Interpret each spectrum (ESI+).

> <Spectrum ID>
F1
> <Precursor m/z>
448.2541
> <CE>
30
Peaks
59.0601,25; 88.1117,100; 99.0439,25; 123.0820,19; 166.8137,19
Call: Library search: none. No formula scored well. Small ions: 99.0439 C5H7O2+, 88.1117 C5H14N+, 59.0601 C2H7N2+. The spectrum may be mixed. Observed at 1760 s.

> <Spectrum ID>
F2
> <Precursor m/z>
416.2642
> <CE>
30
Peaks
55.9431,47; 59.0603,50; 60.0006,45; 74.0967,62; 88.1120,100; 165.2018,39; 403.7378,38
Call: Tentative composition C21H38NO7+. Another ion of the same compound would help confirm this. The spectrum may be mixed. Observed at 1760 s.

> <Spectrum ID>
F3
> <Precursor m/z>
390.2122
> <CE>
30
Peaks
74.0965,74; 88.1119,100; 99.0439,72 C5H7O2+; 123.0805,71 C8H11O+; 149.0231,52 C8H5O3+; 160.1003,48; 176.1531,45; 255.0003,49
Call: Tentative composition C18H32NO8+. A better scan would help confirm this. Confidence 0.80. The spectrum may be mixed. Observed at 1760 s.

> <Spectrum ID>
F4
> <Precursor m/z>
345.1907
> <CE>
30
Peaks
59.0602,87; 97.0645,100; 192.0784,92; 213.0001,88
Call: Tentative composition C17H29O7+. Another ion of the same compound would help confirm this. Some main peaks are unassigned, so the spectrum may be mixed. The spectrum may be mixed. Observed at 1760 s.

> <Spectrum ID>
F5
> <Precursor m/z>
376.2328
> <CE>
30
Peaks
88.1122,88 C5H14N+; 97.0646,71 C6H9O+; 99.0437,100 C5H7O2+; 115.0753,54 C6H11O2+
Call: Tentative composition C18H34NO7+. Confidence 0.90. Observed at 1761 s.

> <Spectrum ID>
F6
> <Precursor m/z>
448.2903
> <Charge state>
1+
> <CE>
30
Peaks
74.0964,22; 88.1119,100; 97.0646,19 C6H9O+; 99.0440,32 C5H7O2+; 101.0587,15 C5H9O2+; 175.8907,16
Call: The ion is C22H42NO8+. A better scan would help confirm this. Confidence 0.91. Observed at 1761 s.

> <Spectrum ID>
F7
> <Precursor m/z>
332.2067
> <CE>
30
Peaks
74.0958,100 C4H12N+; 88.1120,100 C5H14N+; 99.0432,90 C5H7O2+; 136.1141,97
Call: Tentative composition C16H30NO6+. Confidence 0.90. Observed at 1761 s.
Possible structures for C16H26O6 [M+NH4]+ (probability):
- 2-[6-(2-prop-2-enoyloxyethoxy)hexoxy]ethyl prop-2-enoate, C=CC(=O)OCCOCCCCCCOCCOC(=O)C=C (18%)
- other (82%)

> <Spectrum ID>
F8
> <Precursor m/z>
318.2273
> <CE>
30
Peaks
74.0216,21; 95.0857,27 C7H11+; 97.0647,87 C6H9O+; 99.0440,100 C5H7O2+; 101.0595,49 C5H9O2+; 113.0595,49 C6H9O2+; 115.0750,54 C6H11O2+; 123.0803,31 C8H11O+;
157.0851,28 C8H13O3+
Call: Tentative composition C16H32NO5+. Confidence 0.83. The spectrum may be mixed. Observed at 1761 s.

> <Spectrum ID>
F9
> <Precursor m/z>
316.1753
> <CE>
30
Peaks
98.9753,67; 102.0913,55 C5H12NO+; 111.0436,100 C6H7O2+; 269.0908,77
Call: The ion is C15H26NO6+. A better scan would help confirm this. Confidence 0.92. The spectrum may be mixed. Observed at 1761 s.

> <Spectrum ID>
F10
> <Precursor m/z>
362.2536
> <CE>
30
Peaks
57.0694,35 C4H9+; 65.9934,30; 74.0964,61 C4H12N+; 97.0646,100 C6H9O+; 99.0437,83 C5H7O2+; 104.9926,43; 113.0594,57 C6H9O2+; 115.0758,52 C6H11O2+;
123.0807,39 C8H11O+; 288.7711,33
Call: Tentative composition C18H36NO6+. Confidence 0.81. The spectrum may be mixed. Observed at 1761 s.

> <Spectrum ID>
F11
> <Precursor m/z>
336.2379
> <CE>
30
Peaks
97.0647,100 C6H9O+; 101.0597,62 C5H9O2+; 115.0751,76 C6H11O2+; 123.0806,86 C8H11O+
Call: Tentative composition C16H34NO6+. Confidence 0.88. The spectrum may be mixed. Observed at 1761 s.

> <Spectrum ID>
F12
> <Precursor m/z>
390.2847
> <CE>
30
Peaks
67.0286,51; 74.0963,90 C4H12N+; 88.1119,71 C5H14N+; 91.1072,46; 123.0798,46 C8H11O+; 149.0227,100 C8H5O3+
Call: Tentative composition C20H40NO6+. Another ion of the same compound would help confirm this. Confidence 0.54. The spectrum may be mixed. Observed at 1762 s.

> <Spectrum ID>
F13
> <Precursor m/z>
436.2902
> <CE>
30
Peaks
74.0961,75 C4H12N+; 99.0445,100 C5H7O2+; 271.3369,69; 391.7260,70
Call: Tentative composition C21H42NO8+. Another ion of the same compound would help confirm this. Confidence 0.66. The spectrum may be mixed. Observed at 1762 s.

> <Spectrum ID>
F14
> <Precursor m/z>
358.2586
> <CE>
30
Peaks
58.0518,37; 59.0603,40; 74.0967,46 C4H12N+; 88.1120,100 C5H14N+; 249.9935,37
Call: Tentative composition C19H36NO5+. A better scan would help confirm this. Confidence 0.86. The spectrum may be mixed. Observed at 1762 s.

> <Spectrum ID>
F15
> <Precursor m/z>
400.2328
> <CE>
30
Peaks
74.0965,53 C4H12N+; 88.1119,100 C5H14N+; 102.1273,48 C6H16N+; 246.8955,39; 327.7451,38
Call: Tentative composition C20H34NO7+. A better scan would help confirm this. Confidence 0.88. The spectrum may be mixed. Observed at 1762 s.
Possible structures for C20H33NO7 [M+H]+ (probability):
- candoxatrilat, COCCOCC(CC1(C(=O)NC2CCC(C(=O)O)CC2)CCCC1)C(=O)O (21%)
- other (79%)

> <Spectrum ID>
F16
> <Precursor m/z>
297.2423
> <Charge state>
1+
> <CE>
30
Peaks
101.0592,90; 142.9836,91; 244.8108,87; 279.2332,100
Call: Tentative composition C18H33O3+. The spectrum may be mixed. Observed at 1762 s.

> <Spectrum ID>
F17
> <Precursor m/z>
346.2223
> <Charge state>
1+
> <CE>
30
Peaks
59.0601,28; 60.0807,17 C3H10N+; 69.0697,18 C5H9+; 74.0964,100 C4H12N+; 88.1119,86 C5H14N+; 95.0855,29 C7H11+; 97.0647,60 C6H9O+; 99.0438,60 C5H7O2+;
99.0802,18 C6H11O+; 101.0594,33 C5H9O2+; 102.1276,24 C6H16N+; 107.0854,15 C8H11+; 109.0648,17 C7H9O+; 109.1008,29 C8H13+; 111.0438,17 C6H7O2+; 111.0803,37 C7H11O+;
113.0594,81 C6H9O2+; 115.0753,33 C6H11O2+; 121.1011,22 C9H13+; 123.0800,59 C8H11O+; 123.1169,15 C9H15+; 125.0597,21 C7H9O2+; 125.0961,18 C8H13O+; 137.0957,22 C9H13O+;
139.0758,15 C8H11O2+; 169.0856,31 C9H13O3+; 185.0811,19 C9H13O4+; 346.2242,16 C17H32NO6+ precursor
Call: The ion is C17H32NO6+. A better scan would help confirm this. Confidence 0.91. Observed at 1762 s.

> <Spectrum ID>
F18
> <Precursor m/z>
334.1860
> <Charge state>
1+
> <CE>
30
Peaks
59.0496,26 C3H7O+; 66.0069,26; 71.0489,23 C4H7O+; 95.0863,27 C7H11+; 97.0647,100 C6H9O+; 101.0596,53 C5H9O2+; 111.0802,30 C7H11O+; 113.0597,91 C6H9O2+;
115.0750,36 C6H11O2+; 127.0757,27 C7H11O2+; 131.0704,26 C6H11O3+; 149.0583,25; 169.0866,26 C9H13O3+; 237.7488,22; 294.7001,23
Call: C15H28NO7+; most likely C15H24O7 as [M+NH4]+. No structure assigned. Confidence 0.76. Observed at 1762 s.

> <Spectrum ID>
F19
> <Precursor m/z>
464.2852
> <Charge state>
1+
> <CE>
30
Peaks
53.0210,55; 88.1123,52 C5H14N+; 97.0644,100 C6H9O+; 99.0448,54 C5H7O2+; 115.0754,63 C6H11O2+; 135.8736,51
Call: Tentative composition C22H42NO9+. Another ion of the same compound would help confirm this. Confidence 0.72. Observed at 1762 s.

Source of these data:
Species: Caenorhabditis elegans
Mass spectrometer: Thermo Orbitrap ID-X Tribrid
Genotype: osm-8(dr170) mutant
Material: whole worms (day 1 adults)
Time: day 1 adult
Method: positive mode lipidomics, C18
Medium: NGM plates with OP50, 51 mM NaCl
Sample: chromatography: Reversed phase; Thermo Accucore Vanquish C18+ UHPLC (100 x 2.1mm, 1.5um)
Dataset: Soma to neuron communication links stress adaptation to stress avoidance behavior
